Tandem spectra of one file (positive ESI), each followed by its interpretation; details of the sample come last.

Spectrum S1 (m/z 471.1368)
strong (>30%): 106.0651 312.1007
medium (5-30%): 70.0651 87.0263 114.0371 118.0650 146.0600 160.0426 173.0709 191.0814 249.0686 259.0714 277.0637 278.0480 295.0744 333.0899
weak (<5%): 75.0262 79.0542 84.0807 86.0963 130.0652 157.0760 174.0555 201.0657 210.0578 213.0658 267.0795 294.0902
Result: Likely formula C19H26N4O6S2 ([M+H]+, ion C19H27N4O6S2+). Eluted at 227 s.
Annotated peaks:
- 70.0651 C4H8N+
- 75.0262 C3H7S+
- 79.0542 C6H7+
- 86.0963 C5H12N+
- 87.0263 C4H7S+
- 106.0651 C7H8N+
- 114.0371 C5H8NS+
- 118.0650 C8H8N+
- 130.0652 C9H8N+
- 146.0600 C9H8NO+
- 160.0426 C6H10NO2S+
- 173.0709 C10H9N2O+
- 191.0814 C10H11N2O2+
- 249.0686 C12H13N2O2S+
- 295.0744 C13H15N2O4S+
- 312.1007 C13H18N3O4S+
Possible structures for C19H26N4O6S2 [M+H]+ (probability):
- CC1(C)SC(C(NC(=O)C(N)c2ccccc2)C(=O)NC(CS)C(=O)O)NC1C(=O)O (in silico): 0.19
- not listed: 0.81

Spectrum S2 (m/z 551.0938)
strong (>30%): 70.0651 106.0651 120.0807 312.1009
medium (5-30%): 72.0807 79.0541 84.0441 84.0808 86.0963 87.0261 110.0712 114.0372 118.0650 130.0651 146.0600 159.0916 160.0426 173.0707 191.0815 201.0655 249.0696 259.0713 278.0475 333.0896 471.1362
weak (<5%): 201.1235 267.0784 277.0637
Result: Neutral losses: SO3 to 471.1362. Fragments with one fitting formula: 159.0916 C10H11N2+, 130.0651 C9H8N+, 120.0807 C8H10N+, 118.0650 C8H8N+, 110.0712 C5H8N3+, 106.0651 C7H8N+, 86.0963 C5H12N+, 84.0808 C5H10N+, 84.0441 C4H6NO+, 79.0541 C6H7+, 72.0807 C4H10N+, 70.0651 C4H8N+. Possible markers: 120.0807 (phenylalanine immonium), 86.0963 (leucine or isoleucine immonium), 70.0651 (proline immonium). Formula candidates: C27H23N2O7S2+ 0.08. Eluted at 227 s.

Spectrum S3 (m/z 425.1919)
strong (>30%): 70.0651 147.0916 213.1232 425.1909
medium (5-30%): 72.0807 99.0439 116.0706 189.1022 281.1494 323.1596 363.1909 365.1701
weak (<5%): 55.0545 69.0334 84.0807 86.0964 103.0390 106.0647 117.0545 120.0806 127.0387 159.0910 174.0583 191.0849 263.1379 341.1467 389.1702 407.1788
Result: Best ion formula, uncertain: C20H29N2O8+. Eluted at 228 s.
Annotated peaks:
- 69.0334 C4H5O+
- 70.0651 C4H8N+
- 72.0807 C4H10N+
- 86.0964 C5H12N+
- 99.0439 C5H7O2+
- 103.0390 C4H7O3+
- 116.0706 C5H10NO2+
- 120.0806 C8H10N+
- 127.0387 C6H7O3+
- 147.0916 C9H11N2+
- 189.1022 C11H13N2O+
- 213.1232 C10H17N2O3+
- 281.1494 C14H21N2O4+
- 323.1596 C16H23N2O5+
- 363.1909 C19H27N2O5+
- 365.1701 C18H25N2O6+
- 389.1702 C20H25N2O6+
- 425.1909 C20H29N2O8+ precursor

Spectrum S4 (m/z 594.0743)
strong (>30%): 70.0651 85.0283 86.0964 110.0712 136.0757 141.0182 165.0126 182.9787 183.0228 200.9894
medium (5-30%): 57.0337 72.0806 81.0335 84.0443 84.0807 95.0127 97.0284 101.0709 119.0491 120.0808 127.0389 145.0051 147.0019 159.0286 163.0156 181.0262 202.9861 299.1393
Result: Fragments with one fitting formula: 159.0286 C6H7O5+, 141.0182 C6H5O4+, 136.0757 C8H10NO+, 127.0389 C6H7O3+, 120.0808 C8H10N+, 110.0712 C5H8N3+, 101.0709 C4H9N2O+, 97.0284 C5H5O2+, 95.0127 C5H3O2+, 86.0964 C5H12N+, 85.0283 C4H5O2+, 84.0807 C5H10N+, 84.0443 C4H6NO+, 81.0335 C5H5O+, 72.0806 C4H10N+, 70.0651 C4H8N+, 57.0337 C3H5O+. Possible markers: 136.0757 (tyrosine immonium), 120.0808 (phenylalanine immonium), 110.0712 (histidine immonium). Formula candidates: C26H20N5O8S2+ 0.10. Eluted at 232 s.

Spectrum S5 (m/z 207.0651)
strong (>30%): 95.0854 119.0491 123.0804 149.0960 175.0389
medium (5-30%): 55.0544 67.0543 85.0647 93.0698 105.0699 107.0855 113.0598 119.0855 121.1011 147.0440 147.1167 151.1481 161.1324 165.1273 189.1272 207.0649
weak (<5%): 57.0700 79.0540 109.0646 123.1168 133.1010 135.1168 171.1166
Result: Ion formula C11H11O4+; adduct and structure open. Eluted at 235 s.
Annotated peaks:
- 55.0544 C4H7+
- 67.0543 C5H7+
- 79.0540 C6H7+
- 93.0698 C7H9+
- 105.0699 C8H9+
- 107.0855 C8H11+
- 109.0646 C7H9O+
- 119.0491 C8H7O+
- 119.0855 C9H11+
- 123.0804 C8H11O+
- 147.0440 C9H7O2+
- 175.0389 C10H7O3+
- 207.0649 C11H11O4+ precursor

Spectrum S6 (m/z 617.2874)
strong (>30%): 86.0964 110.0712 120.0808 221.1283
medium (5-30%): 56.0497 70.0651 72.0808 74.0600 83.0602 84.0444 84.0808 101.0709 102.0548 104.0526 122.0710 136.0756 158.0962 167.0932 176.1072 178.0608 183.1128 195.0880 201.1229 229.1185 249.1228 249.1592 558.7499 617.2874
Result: Formula candidates: C23H45N4O15+ 0.70. If C23H45N4O15+: peaks explained: 249.1592 C14H21N2O2+, 249.1228 C13H17N2O3+, 229.1185 C10H17N2O4+, 221.1283 C12H17N2O2+, 201.1229 C9H17N2O3+, 195.0880 C8H11N4O2+, 183.1128 C9H15N2O2+, 178.0608 C8H8N3O2+, 176.1072 C11H14NO+, 167.0932 C7H11N4O+, 158.0962 C11H12N+, 136.0756 C8H10NO+, 122.0710 C6H8N3+, 120.0808 C8H10N+, 110.0712 C5H8N3+, 102.0548 C4H8NO2+, 101.0709 C4H9N2O+, 86.0964 C5H12N+, 84.0808 C5H10N+, 84.0444 C4H6NO+, 83.0602 C4H7N2+, 74.0600 C3H8NO+, 72.0808 C4H10N+, 70.0651 C4H8N+, 56.0497 C3H6N+. Eluted at 236 s.

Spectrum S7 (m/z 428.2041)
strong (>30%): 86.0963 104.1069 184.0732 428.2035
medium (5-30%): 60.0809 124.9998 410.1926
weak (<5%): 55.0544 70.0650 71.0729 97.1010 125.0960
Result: Probably LPC 9:1;O2, C17H34NO9P, as [M+H]+. Eluted at 237 s.
Annotated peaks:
- 60.0809 C3H10N+
- 86.0963 C5H12N+
- 97.1010 C7H13+
- 104.1069 C5H14NO+
- 124.9998 C2H6O4P+
- 184.0732 C5H15NO4P+
- 410.1926 C17H33NO8P+
- 428.2035 C17H35NO9P+ precursor

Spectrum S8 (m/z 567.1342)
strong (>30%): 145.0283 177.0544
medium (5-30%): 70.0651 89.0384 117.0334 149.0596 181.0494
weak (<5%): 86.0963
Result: Best ion formula, uncertain: C25H27O15+. Eluted at 239 s.
Annotated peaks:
- 89.0384 C7H5+
- 117.0334 C8H5O+
- 145.0283 C9H5O2+
- 149.0596 C9H9O2+
- 177.0544 C10H9O3+
- 181.0494 C9H9O4+
Possible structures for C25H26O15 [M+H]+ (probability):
- COc1cc(C=CC(=O)OC(C(=O)O)C(O)C(O)C(OC(=O)c2cc(OC)c(O)c(OC)c2)C(=O)O)ccc1O (in silico): 0.13
- not listed: 0.87

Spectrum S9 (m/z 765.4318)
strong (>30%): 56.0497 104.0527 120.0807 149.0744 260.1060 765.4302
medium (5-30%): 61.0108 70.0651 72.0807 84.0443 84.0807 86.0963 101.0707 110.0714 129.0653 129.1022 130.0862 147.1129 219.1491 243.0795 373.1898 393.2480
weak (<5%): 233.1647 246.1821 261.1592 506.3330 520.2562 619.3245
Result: Fragments with one fitting formula: 147.1129 C6H15N2O2+, 130.0862 C6H12NO2+, 129.1022 C6H13N2O+, 129.0653 C5H9N2O2+, 120.0807 C8H10N+, 110.0714 C5H8N3+, 101.0707 C4H9N2O+, 86.0963 C5H12N+, 84.0807 C5H10N+, 84.0443 C4H6NO+, 72.0807 C4H10N+, 70.0651 C4H8N+, 56.0497 C3H6N+. Possible markers: 120.0807 (phenylalanine immonium), 86.0963 (leucine or isoleucine immonium), 84.0807 (lysine or pipecolate immonium). Eluted at 240 s.

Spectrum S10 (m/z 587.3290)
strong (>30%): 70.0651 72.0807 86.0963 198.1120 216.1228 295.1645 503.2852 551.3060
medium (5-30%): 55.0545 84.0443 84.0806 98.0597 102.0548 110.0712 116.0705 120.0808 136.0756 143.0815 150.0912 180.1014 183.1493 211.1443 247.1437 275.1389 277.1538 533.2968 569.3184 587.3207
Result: Neutral losses: H2O to 569.3184, 3 H2O to 533.2968. Fragments with one fitting formula: 150.0912 C9H12NO+, 143.0815 C6H11N2O2+, 136.0756 C8H10NO+, 120.0808 C8H10N+, 116.0705 C5H10NO2+, 110.0712 C5H8N3+, 102.0548 C4H8NO2+, 98.0597 C5H8NO+, 86.0963 C5H12N+, 84.0806 C5H10N+, 84.0443 C4H6NO+, 72.0807 C4H10N+, 70.0651 C4H8N+, 55.0545 C4H7+. Possible markers: 120.0808 (phenylalanine immonium), 86.0963 (leucine or isoleucine immonium), 84.0806 (lysine or pipecolate immonium). Formula candidates: C27H47N4O10+ 0.41. Eluted at 241 s.

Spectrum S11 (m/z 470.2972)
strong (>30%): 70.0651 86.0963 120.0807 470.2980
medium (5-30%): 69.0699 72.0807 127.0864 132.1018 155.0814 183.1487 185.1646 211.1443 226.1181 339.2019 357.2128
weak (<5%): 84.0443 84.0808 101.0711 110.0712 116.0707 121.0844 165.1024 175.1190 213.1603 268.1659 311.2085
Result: Likely formula C22H39N5O6 ([M+H]+, ion C22H40N5O6+). Eluted at 247 s.
Annotated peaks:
- 69.0699 C5H9+
- 70.0651 C4H8N+
- 72.0807 C4H10N+
- 84.0443 C4H6NO+
- 84.0808 C5H10N+
- 86.0963 C5H12N+
- 120.0807 C8H10N+
- 127.0864 C6H11N2O+
- 132.1018 C6H14NO2+
- 155.0814 C7H11N2O2+
- 183.1487 C10H19N2O+
- 185.1646 C10H21N2O+
- 211.1443 C11H19N2O2+
- 213.1603 C11H21N2O2+
- 226.1181 C10H16N3O3+
- 339.2019 C16H27N4O4+
- 357.2128 C16H29N4O5+
- 470.2980 C22H40N5O6+ precursor

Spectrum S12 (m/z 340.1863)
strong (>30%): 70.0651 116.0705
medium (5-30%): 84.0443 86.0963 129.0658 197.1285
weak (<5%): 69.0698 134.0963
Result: Tentatively CCC(C)C(NC(=O)C1CCC(=O)N1)C(=O)N1CCCC1C(=O)O or a related isomer (C16H25N3O5, [M+H]+). Eluted at 248 s.
Annotated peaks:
- 70.0651 C4H8N+
- 84.0443 C4H6NO+
- 86.0963 C5H12N+
- 116.0705 C5H10NO2+
- 129.0658 C5H9N2O2+
- 197.1285 C10H17N2O2+
Possible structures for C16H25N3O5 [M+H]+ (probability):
- CCC(C)C(NC(=O)C1CCC(=O)N1)C(=O)N1CCCC1C(=O)O: 0.60
- CC(C)CC(NC(=O)C1CCC(=O)N1)C(=O)N1CCCC1C(=O)O: 0.11
- not listed: 0.29

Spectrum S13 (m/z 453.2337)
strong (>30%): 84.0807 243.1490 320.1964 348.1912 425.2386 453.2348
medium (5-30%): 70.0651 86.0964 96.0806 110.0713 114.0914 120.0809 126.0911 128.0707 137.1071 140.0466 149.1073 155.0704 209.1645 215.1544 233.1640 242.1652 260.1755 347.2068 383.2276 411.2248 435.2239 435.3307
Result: Neutral losses: H2O to 435.2239, CO to 425.2386. Formula candidates: C21H33N4O7+ 0.74. Top candidate: [M+H]+ of C21H32N4O7. If C21H33N4O7+: fragments: 435.2239 C21H31N4O6+, 425.2386 C20H33N4O6+, 383.2276 C18H31N4O5+, 348.1912 C18H26N3O4+, 320.1964 C17H26N3O3+, 260.1755 C15H22N3O+, 243.1490 C15H19N2O+, 242.1652 C15H20N3+, 233.1640 C14H21N2O+, 215.1544 C14H19N2+, 209.1645 C12H21N2O+, 155.0704 C8H11O3+, 149.1073 C9H13N2+, 137.1071 C8H13N2+, 128.0707 C6H10NO2+, 126.0911 C7H12NO+, 120.0809 C8H10N+, 114.0914 C6H12NO+, 110.0713 C5H8N3+, 96.0806 C6H10N+, 86.0964 C5H12N+, 84.0807 C5H10N+, 70.0651 C4H8N+. Eluted at 250 s.

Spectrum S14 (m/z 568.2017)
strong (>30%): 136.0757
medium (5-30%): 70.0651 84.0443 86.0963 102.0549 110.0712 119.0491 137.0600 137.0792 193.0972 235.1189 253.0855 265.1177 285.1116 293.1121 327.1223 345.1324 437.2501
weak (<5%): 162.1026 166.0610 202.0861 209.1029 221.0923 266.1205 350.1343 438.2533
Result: Ion formula C26H34NO13+; adduct and structure open. This scan alone may not settle the call. Eluted at 250 s.
Annotated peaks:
- 119.0491 C8H7O+
- 137.0600 C8H9O2+
- 253.0855 C16H13O3+
- 285.1116 C17H17O4+
- 327.1223 C19H19O5+
- 345.1324 C19H21O6+

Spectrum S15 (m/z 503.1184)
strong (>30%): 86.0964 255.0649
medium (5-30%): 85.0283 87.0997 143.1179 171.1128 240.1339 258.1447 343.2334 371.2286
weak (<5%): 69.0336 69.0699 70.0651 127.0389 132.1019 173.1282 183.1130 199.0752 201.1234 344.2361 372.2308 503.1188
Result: Fragments with one fitting formula: 171.1128 C8H15N2O2+, 143.1179 C7H15N2O+, 86.0964 C5H12N+, 85.0283 C4H5O2+. Possible markers: 86.0964 (leucine or isoleucine immonium). Eluted at 260 s.

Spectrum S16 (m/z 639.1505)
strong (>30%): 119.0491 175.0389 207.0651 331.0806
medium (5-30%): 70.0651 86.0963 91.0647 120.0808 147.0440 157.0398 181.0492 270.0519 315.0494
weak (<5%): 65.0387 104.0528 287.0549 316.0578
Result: Formula candidates: C23H31N2O19+ 0.54. Top candidate: [M+H]+ of C23H30N2O19. If C23H31N2O19+: fragment formulas: 331.0806 C17H15O7+, 315.0494 C16H11O7+, 207.0651 C11H11O4+, 181.0492 C9H9O4+, 175.0389 C10H7O3+, 157.0398 C9H5N2O+, 147.0440 C9H7O2+, 120.0808 C8H10N+, 119.0491 C8H7O+, 86.0963 C5H12N+, 70.0651 C4H8N+, 65.0387 C5H5+. Eluted at 265 s.

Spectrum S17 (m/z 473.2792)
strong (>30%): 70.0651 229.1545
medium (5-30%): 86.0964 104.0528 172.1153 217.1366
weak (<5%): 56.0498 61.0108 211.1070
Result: Best ion formula, uncertain: C21H38N5O7+. What was isolated is the M+1 isotope of that ion. Eluted at 267 s.

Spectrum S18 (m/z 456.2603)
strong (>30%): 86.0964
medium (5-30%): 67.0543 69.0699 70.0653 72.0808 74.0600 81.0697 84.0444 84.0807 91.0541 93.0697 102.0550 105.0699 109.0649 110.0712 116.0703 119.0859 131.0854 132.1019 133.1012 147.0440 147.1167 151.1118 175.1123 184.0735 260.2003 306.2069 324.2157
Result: Likely formula C23H37NO8 ([M+H]+, ion C23H38NO8+). Class: Carboxylic acids and derivatives. Eluted at 269 s.
Annotated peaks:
- 67.0543 C5H7+
- 69.0699 C5H9+
- 70.0653 C4H8N+
- 72.0808 C4H10N+
- 74.0600 C3H8NO+
- 81.0697 C6H9+
- 84.0444 C4H6NO+
- 84.0807 C5H10N+
- 86.0964 C5H12N+
- 91.0541 C7H7+
- 93.0697 C7H9+
- 102.0550 C4H8NO2+
- 105.0699 C8H9+
- 109.0649 C7H9O+
- 116.0703 C5H10NO2+
- 119.0859 C9H11+
- 131.0854 C10H11+
- 132.1019 C6H14NO2+
- 133.1012 C10H13+
- 147.0440 C9H7O2+
- 147.1167 C11H15+
- 151.1118 C10H15O+
- 175.1123 C12H15O+
- 184.0735 C9H12O4+•
- 260.2003 C17H26NO+
- 306.2069 C18H28NO3+
- 324.2157 C18H30NO4+
Possible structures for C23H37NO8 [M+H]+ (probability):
- CCC=CCC1C(=O)CCC1CC(=O)NC(C(=O)OC1OCC(O)C(O)C1O)C(C)CC (in silico): 0.15
- not listed: 0.85

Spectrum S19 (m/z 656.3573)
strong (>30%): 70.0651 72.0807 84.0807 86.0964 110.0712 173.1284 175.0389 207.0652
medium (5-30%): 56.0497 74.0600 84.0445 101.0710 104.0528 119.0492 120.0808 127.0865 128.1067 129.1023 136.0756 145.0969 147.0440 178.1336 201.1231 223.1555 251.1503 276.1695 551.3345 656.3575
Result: Fragments with one fitting formula: 173.1284 C8H17N2O2+, 145.0969 C6H13N2O2+, 136.0756 C8H10NO+, 129.1023 C6H13N2O+, 128.1067 C7H14NO+, 127.0865 C6H11N2O+, 120.0808 C8H10N+, 110.0712 C5H8N3+, 101.0710 C4H9N2O+, 86.0964 C5H12N+, 84.0807 C5H10N+, 84.0445 C4H6NO+, 74.0600 C3H8NO+, 72.0807 C4H10N+, 70.0651 C4H8N+, 56.0497 C3H6N+. Possible markers: 120.0808 (phenylalanine immonium), 110.0712 (histidine immonium), 86.0964 (leucine or isoleucine immonium). Eluted at 271 s.

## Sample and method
Species: Mus musculus
Acquired on: Q Exactive
Preparation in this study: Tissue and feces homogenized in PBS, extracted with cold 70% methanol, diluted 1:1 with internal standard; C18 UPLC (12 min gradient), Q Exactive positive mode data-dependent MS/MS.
Material: cecum
Extract: 70% methanol
Study: BAAT knockout mouse metabolome
